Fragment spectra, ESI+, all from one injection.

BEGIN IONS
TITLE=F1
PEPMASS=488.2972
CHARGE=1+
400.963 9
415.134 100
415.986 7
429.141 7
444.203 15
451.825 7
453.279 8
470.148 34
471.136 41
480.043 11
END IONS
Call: Tentative composition C28H42NO6+. This scan alone may not settle the call. Much of the strong signal is not assigned to this ion. Eluted at 1.9 min.

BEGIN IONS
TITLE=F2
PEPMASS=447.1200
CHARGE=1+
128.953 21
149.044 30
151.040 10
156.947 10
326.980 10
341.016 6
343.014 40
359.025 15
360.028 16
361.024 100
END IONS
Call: Fragments with one fitting formula: 149.044 C5H9O5+. Eluted at 3.8 min.

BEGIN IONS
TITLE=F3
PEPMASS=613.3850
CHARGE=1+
392.288 3
410.296 7
428.307 12
446.301 100 C27H42O5+•
447.263 5
559.366 4 C30H55O7S+ (loss of C2H2N2)
572.835 6
577.385 15
595.413 46
596.564 4
END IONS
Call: Tentative composition C32H57N2O7S+. Likely class: Steroids and steroid derivatives. This scan alone may not settle the call. Confidence 0.88. Eluted at 6.8 min.

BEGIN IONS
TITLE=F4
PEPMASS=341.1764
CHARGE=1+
91.054 50 C7H7+
107.049 47 C7H7O+
121.064 22 C8H9O+
147.080 23 C10H11O+ (loss of C8H18O3S)
171.010 29 C7H7O3S+ (loss of C11H22O)
185.026 100 C8H9O3S+ (loss of C10H20O)
199.042 43 C9H11O3S+ (loss of C9H18O)
225.057 19 C11H13O3S+ (loss of C7H16O)
323.166 69 C18H27O3S+ (loss of H2O)
324.985 26
END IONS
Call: Tentative composition C18H29O4S+. Confidence 0.63. Eluted at 8.5 min.

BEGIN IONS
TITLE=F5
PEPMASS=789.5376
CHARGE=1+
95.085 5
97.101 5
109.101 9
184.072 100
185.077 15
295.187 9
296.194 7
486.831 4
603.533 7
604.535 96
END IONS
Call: Fragments with one fitting formula: 109.101 C8H13+, 97.101 C7H13+, 95.085 C7H11+. Eluted at 10.7 min.

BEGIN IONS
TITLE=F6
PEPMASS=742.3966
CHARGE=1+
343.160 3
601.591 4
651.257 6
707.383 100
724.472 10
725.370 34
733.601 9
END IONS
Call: Losses from the precursor: NH3 to 725.370. Formula candidates: C37H60NO14+ 0.64; C48H54F2N3S+ 0.11; C45H55F3N3OS+ 0.09. Top candidate: [M+NH4]+ of C37H56O14. Eluted at 11.6 min.

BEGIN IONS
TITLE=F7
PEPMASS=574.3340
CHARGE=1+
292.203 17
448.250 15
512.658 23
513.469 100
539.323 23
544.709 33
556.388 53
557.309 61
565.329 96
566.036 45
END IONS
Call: Tentative composition C32H48NO8+. Another ion of the same compound would help confirm this. Much of the strong signal is not assigned to this ion. Eluted at 14.3 min.

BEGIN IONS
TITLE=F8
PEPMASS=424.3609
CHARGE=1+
98.991 3
133.085 100
151.096 11 C6H15O4+
177.111 13
182.874 3
195.122 10 C8H19O5+
236.767 3
239.148 78 C10H23O6+ (loss of C12H27N)
386.360 3
406.271 3
END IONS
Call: [M+NH4]+ of C22H46O6; probably Laureth-5, CCCCCCCCCCCCOCCOCCOCCOCCOCCO or a near isomer. Likely class: Organooxygen compounds. Confidence 0.78. Eluted at 17.2 min.
Chance of each structure for C22H46O6 [M+NH4]+: 44% Laureth-5, CCCCCCCCCCCCOCCOCCOCCOCCOCCO; 17% CCCCCCCCCCC(C)OCCOCCOCCOCCOCCO; 4% CCCCCCCCCC(CC)OCCOCCOCCOCCOCCO; 3% CCCCCCCC(CCCC)OCCOCCOCCOCCOCCO; 32% not listed

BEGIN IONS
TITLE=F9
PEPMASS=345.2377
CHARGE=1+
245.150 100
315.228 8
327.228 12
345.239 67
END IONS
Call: Losses from the precursor: H2O to 327.228. Formula candidates: C20H34NaO3+ 0.36. Eluted at 17.4 min.

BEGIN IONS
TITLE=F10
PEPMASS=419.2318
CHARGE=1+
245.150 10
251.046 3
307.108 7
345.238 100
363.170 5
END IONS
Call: Tentative composition C24H36O4P+. Possibly formed in the source. Much of the strong signal is not assigned to this ion. Eluted at 17.4 min.

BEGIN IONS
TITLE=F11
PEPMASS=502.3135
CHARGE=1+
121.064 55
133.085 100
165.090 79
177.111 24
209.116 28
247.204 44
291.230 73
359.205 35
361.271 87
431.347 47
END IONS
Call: Formula candidates: C29H44NO6+ 0.68. Under C29H44NO6+: main product ions: 361.271 C23H37O3+, 291.230 C19H31O2+, 247.204 C17H27O+, 209.116 C12H17O3+, 165.090 C10H13O2+, 121.064 C8H9O+. Eluted at 17.8 min.

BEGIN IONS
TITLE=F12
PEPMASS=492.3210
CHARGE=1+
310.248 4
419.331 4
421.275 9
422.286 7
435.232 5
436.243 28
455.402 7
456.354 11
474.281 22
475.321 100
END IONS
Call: Tentative composition C28H47NO4P+. Another ion of the same compound would help confirm this. Eluted at 19.7 min.

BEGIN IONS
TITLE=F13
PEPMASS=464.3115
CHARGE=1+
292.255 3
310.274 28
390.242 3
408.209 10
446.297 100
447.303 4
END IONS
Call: Composition C23H47NO6P+; not identified further. This scan alone may not settle the call. Eluted at 20.6 min.

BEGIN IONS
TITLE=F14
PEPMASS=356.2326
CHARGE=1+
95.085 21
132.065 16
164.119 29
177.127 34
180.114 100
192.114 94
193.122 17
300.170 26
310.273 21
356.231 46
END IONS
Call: Losses from the precursor: C4H8 to 300.170. Fragments with one fitting formula: 132.065 C5H10NO3+, 95.085 C7H11+. Eluted at 23.1 min.

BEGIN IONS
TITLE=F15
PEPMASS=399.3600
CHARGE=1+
95.086 10 C7H11+
119.085 7 C9H11+
135.116 7 C10H15+
173.132 8 C13H17+
219.210 6 C16H27+ (loss of C12H20O)
287.271 6
301.289 6
343.071 17
381.350 33 C28H45+ (loss of H2O)
399.360 100 C28H47O+ (precursor)
END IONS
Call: C28H47O+; most likely C28H46O as [M+H]+. No structure assigned. Likely class: Steroids and steroid derivatives. Confidence 0.72. Eluted at 32.6 min.
Chance of each structure for C28H46O [M+H]+: 14% CC(C)CCCC(C)C1CCC2C3=CCC4(C)CC(=O)CCC4(C)C3CCC21C; 11% 4alpha-methyl-5alpha-cholest-7-en-3-one, CC(C)CCCC(C)C1CCC2C3=CCC4C(C)C(=O)CCC4(C)C3CCC21C; 4% C=C1CCC(O)CC1=C(C)C=C1CCCC2(C)C1CCC2C(C)CCCC(C)C; 4% CC(C)CCCC(C)C1CCC2C3=C(CCC21C)C1(C)CC(C)C(=O)CC1CC3; 67% not listed

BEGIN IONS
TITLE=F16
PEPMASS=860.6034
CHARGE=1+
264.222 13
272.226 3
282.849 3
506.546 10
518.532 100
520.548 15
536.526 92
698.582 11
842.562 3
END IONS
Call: Composition C46H86NO13+; not identified further. This scan alone may not settle the call. Eluted at 35.2 min.

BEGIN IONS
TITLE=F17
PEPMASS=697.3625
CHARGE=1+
305.298 19
323.291 100 C19H40NaO2+
339.983 22
573.591 2
641.594 12
678.678 3
680.293 91
END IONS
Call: Tentative composition C36H54N2NaO10+. Confidence 0.54. Eluted at 51.9 min.

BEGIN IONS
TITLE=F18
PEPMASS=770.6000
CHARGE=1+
184.023 84
184.899 3
504.389 3
627.656 4
628.593 6
629.582 100 C40H78NaO3+ (loss of C2H8NO4P)
711.564 39
727.478 4
END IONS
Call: A weak lead: PE O-37:0, C42H86NO7P, [M+Na]+. Another ion of the same compound would help confirm this. Confidence 0.56. Eluted at 52.9 min.

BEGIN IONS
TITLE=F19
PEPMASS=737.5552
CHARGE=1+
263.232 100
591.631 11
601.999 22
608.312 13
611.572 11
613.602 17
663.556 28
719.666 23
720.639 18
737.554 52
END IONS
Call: Losses from the precursor: C2H2O3 to 663.556. Formula candidates: C42H78N2O6P+ 0.11. Eluted at 82.2 min.

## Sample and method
Species: Homo sapiens
Instrument: LTQ Orbitrap Velos
Preparation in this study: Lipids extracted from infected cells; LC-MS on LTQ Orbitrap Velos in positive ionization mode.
Time: 36 h post-infection
Method: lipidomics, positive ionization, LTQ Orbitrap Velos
Strain: 2B4
Treatment: icSARS-CoV delta ORF6 mutant infection
Dose: MOI 5
Material: cells
Title: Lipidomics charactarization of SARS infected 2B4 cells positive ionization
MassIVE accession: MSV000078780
